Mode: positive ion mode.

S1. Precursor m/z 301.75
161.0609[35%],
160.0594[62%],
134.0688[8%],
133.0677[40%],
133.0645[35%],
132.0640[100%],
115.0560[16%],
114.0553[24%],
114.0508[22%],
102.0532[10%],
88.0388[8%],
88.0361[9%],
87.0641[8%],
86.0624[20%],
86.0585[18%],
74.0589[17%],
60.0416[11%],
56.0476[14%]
Unknown. tR 132 s.

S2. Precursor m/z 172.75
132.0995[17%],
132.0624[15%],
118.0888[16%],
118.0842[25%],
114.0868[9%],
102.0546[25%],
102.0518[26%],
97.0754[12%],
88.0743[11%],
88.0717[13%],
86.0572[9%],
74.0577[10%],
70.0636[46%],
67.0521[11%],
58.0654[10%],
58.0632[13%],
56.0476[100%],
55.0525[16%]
Unassigned. tR 133 s.

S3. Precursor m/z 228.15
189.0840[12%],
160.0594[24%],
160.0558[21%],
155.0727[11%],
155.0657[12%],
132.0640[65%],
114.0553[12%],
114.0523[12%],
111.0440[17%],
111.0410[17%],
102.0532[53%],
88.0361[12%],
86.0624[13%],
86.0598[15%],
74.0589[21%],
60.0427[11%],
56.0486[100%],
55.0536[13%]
Unassigned. tR 133 s.

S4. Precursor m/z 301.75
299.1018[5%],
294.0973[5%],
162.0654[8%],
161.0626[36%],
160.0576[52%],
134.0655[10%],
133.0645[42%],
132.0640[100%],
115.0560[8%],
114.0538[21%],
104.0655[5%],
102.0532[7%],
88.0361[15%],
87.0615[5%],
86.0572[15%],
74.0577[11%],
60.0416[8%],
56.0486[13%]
Unassigned. tR 133 s.

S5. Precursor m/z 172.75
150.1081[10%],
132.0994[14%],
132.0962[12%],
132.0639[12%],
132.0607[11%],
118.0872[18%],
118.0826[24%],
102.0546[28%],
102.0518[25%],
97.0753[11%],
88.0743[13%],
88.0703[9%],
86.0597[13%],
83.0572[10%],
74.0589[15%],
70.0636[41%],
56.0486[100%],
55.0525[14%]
No confident match or formula. tR 134 s.

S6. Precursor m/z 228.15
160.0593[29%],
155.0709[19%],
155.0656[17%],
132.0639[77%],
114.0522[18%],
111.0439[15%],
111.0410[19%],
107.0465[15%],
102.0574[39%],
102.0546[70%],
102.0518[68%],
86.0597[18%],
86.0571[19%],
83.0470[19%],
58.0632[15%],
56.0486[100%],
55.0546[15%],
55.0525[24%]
By mass alone: 55.0546 C4H7+. tR 134 s.

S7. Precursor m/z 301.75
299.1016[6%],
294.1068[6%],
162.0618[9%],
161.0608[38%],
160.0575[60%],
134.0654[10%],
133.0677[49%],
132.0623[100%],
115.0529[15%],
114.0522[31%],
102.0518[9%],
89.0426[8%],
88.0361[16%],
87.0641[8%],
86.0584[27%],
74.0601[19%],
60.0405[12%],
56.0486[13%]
By mass alone: 74.0601 C3H8NO+. tR 134 s.

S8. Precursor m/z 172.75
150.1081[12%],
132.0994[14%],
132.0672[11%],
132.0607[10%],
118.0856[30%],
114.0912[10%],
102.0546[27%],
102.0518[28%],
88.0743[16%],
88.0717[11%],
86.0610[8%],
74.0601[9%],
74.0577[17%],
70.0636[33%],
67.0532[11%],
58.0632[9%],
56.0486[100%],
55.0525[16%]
Unknown. tR 134 s.

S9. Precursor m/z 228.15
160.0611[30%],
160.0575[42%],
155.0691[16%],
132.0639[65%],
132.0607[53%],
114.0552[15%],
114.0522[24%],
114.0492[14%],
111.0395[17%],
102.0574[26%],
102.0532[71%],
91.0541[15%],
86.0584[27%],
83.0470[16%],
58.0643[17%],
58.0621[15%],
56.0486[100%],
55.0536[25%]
By mass alone: 91.0541 C7H7+. tR 134 s.

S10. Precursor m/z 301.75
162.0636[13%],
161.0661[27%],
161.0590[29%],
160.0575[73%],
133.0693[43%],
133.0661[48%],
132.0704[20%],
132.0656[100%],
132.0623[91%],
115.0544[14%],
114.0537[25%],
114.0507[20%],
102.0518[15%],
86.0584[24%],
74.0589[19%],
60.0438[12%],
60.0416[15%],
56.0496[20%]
By mass alone: 56.0496 C3H6N+. tR 134 s.

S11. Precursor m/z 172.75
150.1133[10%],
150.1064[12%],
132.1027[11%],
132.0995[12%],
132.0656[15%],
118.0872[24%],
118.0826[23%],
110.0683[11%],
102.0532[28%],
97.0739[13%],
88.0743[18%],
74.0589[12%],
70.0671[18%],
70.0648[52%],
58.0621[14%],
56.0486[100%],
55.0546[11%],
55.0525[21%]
No confident match or formula. tR 135 s.

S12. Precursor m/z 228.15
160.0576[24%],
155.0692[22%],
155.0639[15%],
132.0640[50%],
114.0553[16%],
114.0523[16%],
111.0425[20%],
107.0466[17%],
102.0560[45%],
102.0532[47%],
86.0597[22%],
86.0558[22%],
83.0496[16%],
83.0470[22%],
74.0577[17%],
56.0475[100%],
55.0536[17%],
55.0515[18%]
No annotation. tR 135 s.

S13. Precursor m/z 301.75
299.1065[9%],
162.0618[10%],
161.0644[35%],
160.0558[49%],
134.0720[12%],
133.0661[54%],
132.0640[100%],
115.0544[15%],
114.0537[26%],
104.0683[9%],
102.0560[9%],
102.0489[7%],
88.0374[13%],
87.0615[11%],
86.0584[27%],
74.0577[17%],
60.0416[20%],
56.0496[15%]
By mass alone: 56.0496 C3H6N+. tR 135 s.

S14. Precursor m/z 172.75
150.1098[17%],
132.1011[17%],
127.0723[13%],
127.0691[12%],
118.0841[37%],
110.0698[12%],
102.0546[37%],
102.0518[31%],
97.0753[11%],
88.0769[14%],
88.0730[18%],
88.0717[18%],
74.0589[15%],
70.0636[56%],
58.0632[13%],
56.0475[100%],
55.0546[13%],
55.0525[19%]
Unassigned. tR 136 s.

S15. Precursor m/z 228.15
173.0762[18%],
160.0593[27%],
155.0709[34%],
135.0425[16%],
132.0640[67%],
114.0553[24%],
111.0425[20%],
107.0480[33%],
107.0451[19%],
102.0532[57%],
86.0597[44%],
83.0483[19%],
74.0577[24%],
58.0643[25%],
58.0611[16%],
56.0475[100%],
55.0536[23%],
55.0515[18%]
Not annotated. tR 136 s.

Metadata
Study organism: Water
Study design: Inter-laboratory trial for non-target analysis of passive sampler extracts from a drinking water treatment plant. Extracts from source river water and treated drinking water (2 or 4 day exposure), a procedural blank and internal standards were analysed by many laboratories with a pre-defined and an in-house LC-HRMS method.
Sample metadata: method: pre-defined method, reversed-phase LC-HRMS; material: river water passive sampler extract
Tags: Network
